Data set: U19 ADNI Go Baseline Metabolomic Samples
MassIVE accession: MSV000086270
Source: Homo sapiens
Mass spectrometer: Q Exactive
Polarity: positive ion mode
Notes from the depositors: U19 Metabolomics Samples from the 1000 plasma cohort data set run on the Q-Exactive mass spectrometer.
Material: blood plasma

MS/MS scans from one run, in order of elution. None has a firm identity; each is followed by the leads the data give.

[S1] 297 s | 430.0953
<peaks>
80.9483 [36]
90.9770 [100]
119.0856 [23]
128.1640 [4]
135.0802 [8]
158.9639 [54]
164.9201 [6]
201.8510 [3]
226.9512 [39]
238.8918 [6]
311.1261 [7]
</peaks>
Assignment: Fragments with one fitting formula: 135.0802 C9H11O+, 119.0856 C9H11+. No confident formula. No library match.

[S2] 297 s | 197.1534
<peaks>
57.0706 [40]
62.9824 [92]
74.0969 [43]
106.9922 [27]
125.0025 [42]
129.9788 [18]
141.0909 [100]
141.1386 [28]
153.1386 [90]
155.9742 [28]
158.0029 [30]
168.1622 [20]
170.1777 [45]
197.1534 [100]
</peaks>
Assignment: Best ion formula, uncertain: C12H21O2+. Much of the strong signal is not assigned to this ion.

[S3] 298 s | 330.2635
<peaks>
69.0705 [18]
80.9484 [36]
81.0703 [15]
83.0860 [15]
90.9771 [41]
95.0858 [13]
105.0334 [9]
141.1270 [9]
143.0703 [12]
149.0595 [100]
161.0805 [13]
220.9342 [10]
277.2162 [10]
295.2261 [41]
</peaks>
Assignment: Ion C18H36NO4+, likely [M+NH4]+ of C18H32O4; structure open. Estimated probability 0.89.
Assigned peaks: m/z 69.0705 C5H9+ | m/z 81.0703 C6H9+ | m/z 83.0860 C6H11+ | m/z 95.0858 C7H11+ | m/z 105.0334 C7H5O+ | m/z 141.1270 C9H17O+ | m/z 143.0703 C7H11O3+ | m/z 149.0595 C9H9O2+ | m/z 161.0805 C7H13O4+ | m/z 277.2162 C18H29O2+ | m/z 295.2261 C18H31O3+
